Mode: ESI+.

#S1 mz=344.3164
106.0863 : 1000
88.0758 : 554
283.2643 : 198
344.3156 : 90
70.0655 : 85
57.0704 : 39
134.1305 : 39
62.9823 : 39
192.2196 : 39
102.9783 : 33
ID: Likely N,N-bis(2-hydroxyethyl)hexadecanamide, CCCCCCCCCCCCCCCC(=O)N(CCO)CCO or a close isomer (C20H41NO3, [M+H]+). Class: Fatty Acyls. Estimated probability 0.77. Observed at 7.1 min.
Peak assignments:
  344.3156 = C20H42NO3+ precursor
  283.2643 = C18H35O2+ loss of C2H7NO
  106.0863 = C4H12NO2+
  88.0758 = C4H10NO+
  70.0655 = C4H8N+
Structure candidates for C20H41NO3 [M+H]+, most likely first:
  N,N-bis(2-hydroxyethyl)hexadecanamide, CCCCCCCCCCCCCCCC(=O)N(CCO)CCO, p=77%
  none of these, p=23%

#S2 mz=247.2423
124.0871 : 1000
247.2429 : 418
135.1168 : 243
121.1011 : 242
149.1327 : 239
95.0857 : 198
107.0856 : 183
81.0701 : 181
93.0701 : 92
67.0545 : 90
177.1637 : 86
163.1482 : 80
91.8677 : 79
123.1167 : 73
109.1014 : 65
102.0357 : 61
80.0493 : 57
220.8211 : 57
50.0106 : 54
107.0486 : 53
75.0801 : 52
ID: Composition C18H31+; not identified further. Estimated probability 1.00. Observed at 7.4 min.
Peak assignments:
  247.2429 = C18H31+ precursor
  177.1637 = C13H21+ loss of C5H10
  163.1482 = C12H19+ loss of C6H12
  149.1327 = C11H17+ loss of C7H14
  135.1168 = C10H15+
  123.1167 = C9H15+
  121.1011 = C9H13+
  109.1014 = C8H13+
  107.0856 = C8H11+
  95.0857 = C7H11+
  93.0701 = C7H9+
  81.0701 = C6H9+
  67.0545 = C5H7+
Structure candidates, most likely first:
  octadeca-7,9,12-trien-6-ol, CCCCCC=CCC=CC=CC(O)CCCCC as [M+H-H2O]+, p=16%
  octadeca-9,12,15-trien-8-ol, CCC=CCC=CCC=CC(O)CCCCCCC as [M+H-H2O]+, p=8%
  octadeca-3,6,9,12-tetraene, CCC=CCC=CCC=CCC=CCCCCC as [M+H]+, p=6%
  none of these, p=70%

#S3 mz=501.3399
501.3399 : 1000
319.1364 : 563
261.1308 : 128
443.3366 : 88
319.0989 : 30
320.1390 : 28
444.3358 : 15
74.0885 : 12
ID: Best ion formula, uncertain: C25H50NaO8+. Estimated probability 0.57. Observed at 7.4 min.
Peak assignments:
  501.3399 = C25H50NaO8+ precursor
  443.3366 = C25H47O6+ loss of H3NaO2
  319.1364 = C12H24NaO8+
  261.1308 = C10H22NaO6+
Structure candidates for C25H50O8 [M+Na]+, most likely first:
  CCCCCCCCCCCCCOCCOCCOCCOCCOCCOCC(=O)O, p=48%
  none of these, p=52%

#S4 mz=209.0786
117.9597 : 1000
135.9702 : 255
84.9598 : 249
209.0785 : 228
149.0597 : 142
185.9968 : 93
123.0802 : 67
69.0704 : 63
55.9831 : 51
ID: Low-mass fragments fit 123.0802 C8H11O+, 69.0704 C5H9+. Formula: undetermined. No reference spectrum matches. Observed at 7.6 min.

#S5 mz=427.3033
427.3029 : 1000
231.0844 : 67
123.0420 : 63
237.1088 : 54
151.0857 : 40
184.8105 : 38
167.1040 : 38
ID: Best ion formula, uncertain: C22H44NaO6+. Estimated probability 0.68. Observed at 7.7 min.
Peak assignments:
  427.3029 = C22H44NaO6+ precursor
  231.0844 = C8H16NaO6+
  167.1040 = C8H16NaO2+
  123.0420 = C5H8NaO2+
Structure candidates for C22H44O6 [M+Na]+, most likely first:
  2-hexadecoxy-6-(hydroxymethyl)oxane-3,4,5-triol, CCCCCCCCCCCCCCCCOC1OC(CO)C(O)C(O)C1O, p=13%
  none of these, p=87%

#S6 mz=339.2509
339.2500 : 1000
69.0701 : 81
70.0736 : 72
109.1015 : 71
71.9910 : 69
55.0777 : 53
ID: Best ion formula, uncertain: C18H36NaO4+. Observed at 7.7 min.

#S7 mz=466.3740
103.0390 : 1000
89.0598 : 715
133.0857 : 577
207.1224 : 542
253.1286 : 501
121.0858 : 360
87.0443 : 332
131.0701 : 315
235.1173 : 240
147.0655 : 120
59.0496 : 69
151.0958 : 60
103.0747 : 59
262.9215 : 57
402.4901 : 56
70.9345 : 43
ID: C24H52NO7+; most likely C24H48O7 as [M+NH4]+. No structure assigned. Estimated probability 0.82. Observed at 7.8 min.
Peak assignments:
  253.1286 = C10H21O7+
  235.1173 = C10H19O6+
  207.1224 = C9H19O5+
  151.0958 = C6H15O4+
  147.0655 = C6H11O4+
  131.0701 = C6H11O3+
  121.0858 = C5H13O3+
  103.0747 = C5H11O2+
  103.0390 = C4H7O3+
  87.0443 = C4H7O2+
  59.0496 = C3H7O+

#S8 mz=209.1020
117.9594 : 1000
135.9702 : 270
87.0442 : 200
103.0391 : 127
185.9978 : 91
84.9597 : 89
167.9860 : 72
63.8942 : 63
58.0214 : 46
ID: Low-mass fragments fit 103.0391 C4H7O3+, 87.0442 C4H7O2+. Formula: undetermined. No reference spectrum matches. Observed at 7.8 min.

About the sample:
Sample origin: Pseudomonas psychrophila
MS platform: Q Exactive
Preparation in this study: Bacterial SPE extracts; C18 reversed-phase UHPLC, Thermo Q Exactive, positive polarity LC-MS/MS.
Method: C18 RP, positive, Q Exactive
Project: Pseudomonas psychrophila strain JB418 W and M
